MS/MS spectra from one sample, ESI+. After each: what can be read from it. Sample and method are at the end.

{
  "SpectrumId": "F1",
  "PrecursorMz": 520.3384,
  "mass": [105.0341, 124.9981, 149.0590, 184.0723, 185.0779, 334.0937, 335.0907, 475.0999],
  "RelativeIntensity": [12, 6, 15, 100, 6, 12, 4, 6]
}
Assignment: C26H51NO7P+; most likely C26H50NO7P as [M+H]+. No structure assigned. Class: Glycerophospholipids. This scan alone may not settle the call. Confidence 0.74. It comes off at 387 s.

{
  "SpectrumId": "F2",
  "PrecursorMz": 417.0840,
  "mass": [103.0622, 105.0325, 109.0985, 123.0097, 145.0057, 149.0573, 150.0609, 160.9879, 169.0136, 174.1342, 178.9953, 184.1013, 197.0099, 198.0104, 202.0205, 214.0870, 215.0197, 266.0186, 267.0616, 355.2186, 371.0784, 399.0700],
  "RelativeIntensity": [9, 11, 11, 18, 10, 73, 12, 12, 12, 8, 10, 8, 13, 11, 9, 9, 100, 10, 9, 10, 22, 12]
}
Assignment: Precursor loses CH2O2 to 371.0784. Small ions: 174.1342 C6H16N5O+. No confident formula. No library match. It comes off at 389 s.

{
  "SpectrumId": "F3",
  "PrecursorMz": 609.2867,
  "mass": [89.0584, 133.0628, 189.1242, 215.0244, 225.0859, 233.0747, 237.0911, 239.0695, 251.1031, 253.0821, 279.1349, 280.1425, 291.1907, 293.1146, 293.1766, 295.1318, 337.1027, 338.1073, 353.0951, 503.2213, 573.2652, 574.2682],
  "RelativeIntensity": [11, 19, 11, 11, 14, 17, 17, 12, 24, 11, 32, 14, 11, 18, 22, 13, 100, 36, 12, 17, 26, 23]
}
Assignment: Precursor loses 2 H2O to 573.2652. No confident formula. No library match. It comes off at 395 s.

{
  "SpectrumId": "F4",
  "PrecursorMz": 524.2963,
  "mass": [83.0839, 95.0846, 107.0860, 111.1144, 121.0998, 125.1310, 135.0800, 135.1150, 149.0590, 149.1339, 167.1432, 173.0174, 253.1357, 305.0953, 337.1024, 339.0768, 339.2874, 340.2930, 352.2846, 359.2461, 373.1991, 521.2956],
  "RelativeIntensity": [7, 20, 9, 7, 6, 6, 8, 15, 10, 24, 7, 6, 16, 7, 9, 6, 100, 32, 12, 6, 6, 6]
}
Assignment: Fragment formulas: 352.2846 C21H38NO3+, 339.2874 C21H39O3+, 337.1024 C13H22O8P+, 149.0590 C9H9O2+, 107.0860 C8H11+, 95.0846 C7H11+. C24H47NO9P+; most likely C24H46NO9P as [M+H]+. No structure assigned. Class: Glycerophospholipids. Confidence 0.81. It comes off at 399 s.

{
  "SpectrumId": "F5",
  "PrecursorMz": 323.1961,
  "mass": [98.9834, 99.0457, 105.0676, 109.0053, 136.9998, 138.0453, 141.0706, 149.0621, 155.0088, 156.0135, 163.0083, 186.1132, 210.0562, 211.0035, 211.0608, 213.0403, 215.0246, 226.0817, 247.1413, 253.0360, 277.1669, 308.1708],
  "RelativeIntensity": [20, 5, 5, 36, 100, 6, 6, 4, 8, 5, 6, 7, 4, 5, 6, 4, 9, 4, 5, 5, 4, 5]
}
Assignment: Ranked ion formulas (unconfirmed): C15H32O5P+ (score 0.08, explains 38%). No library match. It comes off at 405 s.

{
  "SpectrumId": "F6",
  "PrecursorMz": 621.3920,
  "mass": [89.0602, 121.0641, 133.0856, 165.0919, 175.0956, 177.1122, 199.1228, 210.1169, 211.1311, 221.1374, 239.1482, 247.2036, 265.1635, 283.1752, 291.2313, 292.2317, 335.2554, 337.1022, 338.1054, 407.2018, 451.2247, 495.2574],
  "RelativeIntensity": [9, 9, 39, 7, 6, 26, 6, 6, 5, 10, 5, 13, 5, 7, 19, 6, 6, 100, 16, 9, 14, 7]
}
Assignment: Small ions: 133.0856 C6H13O3+, 89.0602 C4H9O2+. Commonly read as 133.0856 (polyethylene glycol unit), though other structures fit. No confident formula. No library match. It comes off at 408 s.

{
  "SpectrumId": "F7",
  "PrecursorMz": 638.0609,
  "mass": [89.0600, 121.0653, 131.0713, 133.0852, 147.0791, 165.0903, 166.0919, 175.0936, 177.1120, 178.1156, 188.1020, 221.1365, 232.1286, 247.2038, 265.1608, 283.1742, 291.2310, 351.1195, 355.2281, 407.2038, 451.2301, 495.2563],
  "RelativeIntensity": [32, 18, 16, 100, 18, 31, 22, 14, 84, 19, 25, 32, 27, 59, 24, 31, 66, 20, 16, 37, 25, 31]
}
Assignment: Small ions: 89.0600 C4H9O2+. Commonly read as 89.0600 (polyethylene glycol unit), though other structures fit. No confident formula. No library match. It comes off at 408 s.

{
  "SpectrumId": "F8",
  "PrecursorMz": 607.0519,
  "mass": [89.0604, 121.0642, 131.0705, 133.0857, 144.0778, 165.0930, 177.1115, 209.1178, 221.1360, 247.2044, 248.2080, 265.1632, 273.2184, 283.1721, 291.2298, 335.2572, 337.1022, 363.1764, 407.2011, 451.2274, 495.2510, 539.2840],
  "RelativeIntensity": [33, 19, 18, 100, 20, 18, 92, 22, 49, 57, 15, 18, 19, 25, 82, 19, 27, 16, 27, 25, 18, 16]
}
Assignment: Small ions: 133.0857 C6H13O3+, 131.0705 C6H11O3+. Commonly read as 133.0857 (polyethylene glycol unit), though other structures fit. No confident formula. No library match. It comes off at 409 s.

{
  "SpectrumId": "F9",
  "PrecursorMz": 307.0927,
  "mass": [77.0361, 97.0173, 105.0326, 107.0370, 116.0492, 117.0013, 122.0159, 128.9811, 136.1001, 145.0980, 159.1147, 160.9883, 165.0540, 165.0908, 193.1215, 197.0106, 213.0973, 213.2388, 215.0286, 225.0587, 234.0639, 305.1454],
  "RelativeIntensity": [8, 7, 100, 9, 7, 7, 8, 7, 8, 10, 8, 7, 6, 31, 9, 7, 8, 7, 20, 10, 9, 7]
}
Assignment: Peaks explained: 165.0908 C10H13O2+, 165.0540 C9H9O3+, 105.0326 C7H5O+. C17H16NaO4+; most likely C17H16O4 as [M+Na]+. No structure assigned. Confidence 0.85. It comes off at 409 s.
Candidates for C17H16O4 [M+Na]+, with the chance of each: 0.46 CC(COC(=O)c1ccccc1)OC(=O)c1ccccc1; 0.54 not listed

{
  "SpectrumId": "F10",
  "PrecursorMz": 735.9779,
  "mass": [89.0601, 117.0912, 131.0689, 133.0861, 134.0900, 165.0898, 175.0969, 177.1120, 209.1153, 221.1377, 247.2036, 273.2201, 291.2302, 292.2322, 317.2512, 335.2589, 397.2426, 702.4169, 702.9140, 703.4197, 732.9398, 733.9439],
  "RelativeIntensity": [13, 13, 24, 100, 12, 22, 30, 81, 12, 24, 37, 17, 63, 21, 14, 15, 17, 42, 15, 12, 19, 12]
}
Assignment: Small ions: 133.0861 C6H13O3+, 117.0912 C6H13O2+, 89.0601 C4H9O2+. Commonly read as 133.0861 (polyethylene glycol unit), though other structures fit. No confident formula. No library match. It comes off at 417 s.

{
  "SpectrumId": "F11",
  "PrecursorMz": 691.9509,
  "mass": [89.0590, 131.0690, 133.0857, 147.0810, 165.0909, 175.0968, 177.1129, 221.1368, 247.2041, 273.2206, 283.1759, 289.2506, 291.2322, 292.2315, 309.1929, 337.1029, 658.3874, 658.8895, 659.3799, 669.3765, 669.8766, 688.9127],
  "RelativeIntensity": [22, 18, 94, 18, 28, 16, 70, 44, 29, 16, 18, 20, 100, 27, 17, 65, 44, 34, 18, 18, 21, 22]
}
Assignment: Small ions: 133.0857 C6H13O3+, 89.0590 C4H9O2+. Commonly read as 133.0857 (polyethylene glycol unit), 89.0590 (polyethylene glycol unit), though other structures fit. No confident formula. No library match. It comes off at 420 s.

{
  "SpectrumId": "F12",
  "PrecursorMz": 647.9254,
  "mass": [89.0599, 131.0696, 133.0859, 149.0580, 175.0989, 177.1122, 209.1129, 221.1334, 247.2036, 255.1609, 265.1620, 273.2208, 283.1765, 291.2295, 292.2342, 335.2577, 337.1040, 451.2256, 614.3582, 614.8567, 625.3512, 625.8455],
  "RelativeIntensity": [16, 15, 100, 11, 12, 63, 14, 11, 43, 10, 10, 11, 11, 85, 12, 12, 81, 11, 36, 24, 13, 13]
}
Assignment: Small ions: 133.0859 C6H13O3+, 89.0599 C4H9O2+. Commonly read as 133.0859 (polyethylene glycol unit), 89.0599 (polyethylene glycol unit), though other structures fit. No confident formula. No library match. It comes off at 421 s.

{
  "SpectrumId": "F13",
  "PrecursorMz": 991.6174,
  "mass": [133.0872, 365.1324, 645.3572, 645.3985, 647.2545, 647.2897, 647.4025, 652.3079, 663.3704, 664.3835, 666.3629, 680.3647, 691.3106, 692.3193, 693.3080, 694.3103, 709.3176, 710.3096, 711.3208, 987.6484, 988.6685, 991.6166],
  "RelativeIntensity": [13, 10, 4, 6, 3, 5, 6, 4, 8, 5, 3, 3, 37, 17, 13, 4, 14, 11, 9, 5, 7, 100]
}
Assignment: Ion formula probably C49H92NaO18+. This ion alone may not settle the call. It comes off at 429 s.

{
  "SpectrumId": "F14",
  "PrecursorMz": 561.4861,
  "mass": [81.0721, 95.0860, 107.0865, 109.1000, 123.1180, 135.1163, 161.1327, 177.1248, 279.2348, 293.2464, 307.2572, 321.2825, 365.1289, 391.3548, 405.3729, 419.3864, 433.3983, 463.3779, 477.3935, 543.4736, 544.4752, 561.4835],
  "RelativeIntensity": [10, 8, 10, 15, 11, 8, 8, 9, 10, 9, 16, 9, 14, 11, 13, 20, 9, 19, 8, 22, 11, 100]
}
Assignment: Ion formula probably C36H65O4+. It comes off at 432 s.

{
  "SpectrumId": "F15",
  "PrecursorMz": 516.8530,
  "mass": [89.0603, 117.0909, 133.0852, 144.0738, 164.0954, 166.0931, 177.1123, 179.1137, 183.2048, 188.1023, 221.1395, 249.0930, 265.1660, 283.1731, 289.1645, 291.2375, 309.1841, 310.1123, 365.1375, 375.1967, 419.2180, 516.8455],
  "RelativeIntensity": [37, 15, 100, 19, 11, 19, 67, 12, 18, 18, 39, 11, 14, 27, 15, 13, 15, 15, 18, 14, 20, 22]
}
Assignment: Small ions: 117.0909 C6H13O2+, 89.0603 C4H9O2+. Commonly read as 89.0603 (polyethylene glycol unit), though other structures fit. No confident formula. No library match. It comes off at 436 s.

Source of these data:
Species: Homo sapiens
Mass spectrometer: maXis
Study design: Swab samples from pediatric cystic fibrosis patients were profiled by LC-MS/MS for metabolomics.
Method: maXis LC-MS/MS
Clinical group: pediatric cystic fibrosis
Title: Pediatric CF samples
Accession: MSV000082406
